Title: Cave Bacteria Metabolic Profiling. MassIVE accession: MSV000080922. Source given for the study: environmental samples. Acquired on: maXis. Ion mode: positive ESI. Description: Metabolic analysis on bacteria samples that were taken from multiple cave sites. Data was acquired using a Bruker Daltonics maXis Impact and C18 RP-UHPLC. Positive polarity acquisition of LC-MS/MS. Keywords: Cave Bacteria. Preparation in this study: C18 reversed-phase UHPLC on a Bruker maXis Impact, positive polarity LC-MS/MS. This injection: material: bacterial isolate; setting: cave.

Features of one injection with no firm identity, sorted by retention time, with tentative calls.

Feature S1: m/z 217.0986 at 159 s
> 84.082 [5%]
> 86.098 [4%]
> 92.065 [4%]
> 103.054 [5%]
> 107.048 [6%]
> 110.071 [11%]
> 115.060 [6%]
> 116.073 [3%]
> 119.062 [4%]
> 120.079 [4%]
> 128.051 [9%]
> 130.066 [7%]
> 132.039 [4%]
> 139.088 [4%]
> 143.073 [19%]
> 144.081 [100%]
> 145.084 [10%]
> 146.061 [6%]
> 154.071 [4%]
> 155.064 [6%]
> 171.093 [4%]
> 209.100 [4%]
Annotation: Likely formula C12H12N2O2 ([M+H]+, ion C12H13N2O2+). Estimated probability 0.87.
Assigned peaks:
- 146.061: C9H8NO+ loss of C3H5NO
- 144.081: C10H10N+ loss of C2H3NO2
- 130.066: C9H8N+ loss of C3H5NO2
- 128.051: C9H6N+ loss of C3H7NO2
- 107.048: C7H7O+ loss of C5H6N2O
- 103.054: C8H7+ loss of C4H6N2O2

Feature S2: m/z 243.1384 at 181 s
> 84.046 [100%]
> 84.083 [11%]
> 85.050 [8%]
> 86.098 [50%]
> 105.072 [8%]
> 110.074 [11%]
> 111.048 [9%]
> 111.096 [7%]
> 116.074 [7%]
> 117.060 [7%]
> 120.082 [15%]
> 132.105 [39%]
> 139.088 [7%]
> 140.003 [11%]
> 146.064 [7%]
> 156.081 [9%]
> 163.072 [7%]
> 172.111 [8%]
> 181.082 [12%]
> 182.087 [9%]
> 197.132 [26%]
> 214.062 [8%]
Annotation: Neutral losses: CH2O2 to 197.132. Low-mass fragments fit 139.088 C7H11N2O+, 86.098 C5H12N+, 84.046 C4H6NO+. Often a marker: 86.098 (leucine or isoleucine immonium), 84.046 (glutamate or glutamine fragment); isomers are possible.

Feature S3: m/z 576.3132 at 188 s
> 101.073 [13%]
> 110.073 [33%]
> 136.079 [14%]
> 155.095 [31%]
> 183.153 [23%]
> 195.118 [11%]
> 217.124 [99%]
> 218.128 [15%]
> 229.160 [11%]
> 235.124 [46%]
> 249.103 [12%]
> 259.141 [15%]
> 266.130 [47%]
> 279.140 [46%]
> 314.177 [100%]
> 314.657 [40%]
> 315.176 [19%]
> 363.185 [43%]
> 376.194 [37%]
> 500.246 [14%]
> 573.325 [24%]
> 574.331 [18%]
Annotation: Unassigned.

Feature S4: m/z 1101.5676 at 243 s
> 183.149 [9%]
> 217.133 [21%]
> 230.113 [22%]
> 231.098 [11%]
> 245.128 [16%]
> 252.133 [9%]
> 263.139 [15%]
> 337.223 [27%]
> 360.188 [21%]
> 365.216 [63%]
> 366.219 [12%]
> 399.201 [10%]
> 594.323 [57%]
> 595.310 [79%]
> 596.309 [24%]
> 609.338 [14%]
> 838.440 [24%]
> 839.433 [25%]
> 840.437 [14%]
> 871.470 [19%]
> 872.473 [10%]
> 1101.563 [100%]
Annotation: Ion formula probably C55H78N11O13+. What was isolated is the M+1 isotope of that ion. Estimated probability 0.68.

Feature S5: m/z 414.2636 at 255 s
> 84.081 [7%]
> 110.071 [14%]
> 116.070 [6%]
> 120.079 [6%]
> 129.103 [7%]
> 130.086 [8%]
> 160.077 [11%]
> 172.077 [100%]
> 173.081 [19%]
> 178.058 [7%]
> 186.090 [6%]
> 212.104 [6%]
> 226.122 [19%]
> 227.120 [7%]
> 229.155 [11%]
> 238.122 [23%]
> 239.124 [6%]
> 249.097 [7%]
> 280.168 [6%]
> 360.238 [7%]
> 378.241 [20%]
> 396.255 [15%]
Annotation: Ion formula probably C25H36NO4+. Estimated probability 0.60.
Assigned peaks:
- 396.255: C25H34NO3+ loss of H2O
- 378.241: C25H32NO2+ loss of 2 H2O
- 280.168: C19H22NO+ loss of C6H14O3
- 238.122: C16H16NO+ loss of C9H20O3
- 226.122: C15H16NO+ loss of C10H20O3
- 186.090: C12H12NO+
- 172.077: C11H10NO+
- 160.077: C10H10NO+
- 130.086: C6H12NO2+
- 120.079: C8H10N+
- 116.070: C5H10NO2+
- 84.081: C5H10N+

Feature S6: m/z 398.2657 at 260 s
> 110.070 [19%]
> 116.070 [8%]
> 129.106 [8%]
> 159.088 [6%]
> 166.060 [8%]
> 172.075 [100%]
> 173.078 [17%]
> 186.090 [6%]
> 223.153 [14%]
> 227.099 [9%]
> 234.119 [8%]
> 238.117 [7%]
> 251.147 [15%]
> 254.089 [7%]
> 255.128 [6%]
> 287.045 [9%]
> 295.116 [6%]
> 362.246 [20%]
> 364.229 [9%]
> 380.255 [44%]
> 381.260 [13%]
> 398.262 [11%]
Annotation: Neutral losses: H2O to 380.255, 2 H2O to 362.246. Low-mass fragments fit 116.070 C5H10NO2+. Formula candidates: C20H36N3O5+, score 0.48.

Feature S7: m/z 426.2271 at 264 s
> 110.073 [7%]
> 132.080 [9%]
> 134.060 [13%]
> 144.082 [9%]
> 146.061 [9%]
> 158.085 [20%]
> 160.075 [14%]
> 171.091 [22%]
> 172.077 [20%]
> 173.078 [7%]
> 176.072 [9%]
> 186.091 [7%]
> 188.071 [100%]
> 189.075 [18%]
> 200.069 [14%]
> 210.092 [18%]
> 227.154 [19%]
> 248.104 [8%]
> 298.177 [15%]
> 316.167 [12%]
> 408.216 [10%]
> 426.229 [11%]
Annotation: Ion formula probably C25H32NO5+. Estimated probability 0.84.
Assigned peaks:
- 426.229: C25H32NO5+ precursor
- 408.216: C25H30NO4+ loss of H2O
- 210.092: C14H12NO+
- 200.069: C12H10NO2+
- 188.071: C11H10NO2+
- 186.091: C12H12NO+
- 176.072: C10H10NO2+
- 172.077: C11H10NO+
- 160.075: C10H10NO+
- 146.061: C9H8NO+
- 144.082: C10H10N+
- 134.060: C8H8NO+
- 132.080: C9H10N+

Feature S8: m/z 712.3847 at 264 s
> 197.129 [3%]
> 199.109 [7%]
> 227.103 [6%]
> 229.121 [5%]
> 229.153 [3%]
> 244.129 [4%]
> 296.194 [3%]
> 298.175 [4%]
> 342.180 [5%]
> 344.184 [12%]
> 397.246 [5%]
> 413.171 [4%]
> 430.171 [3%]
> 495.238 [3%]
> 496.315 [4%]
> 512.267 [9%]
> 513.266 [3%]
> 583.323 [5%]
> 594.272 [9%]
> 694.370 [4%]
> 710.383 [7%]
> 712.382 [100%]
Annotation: Neutral losses: H2O to 694.370.
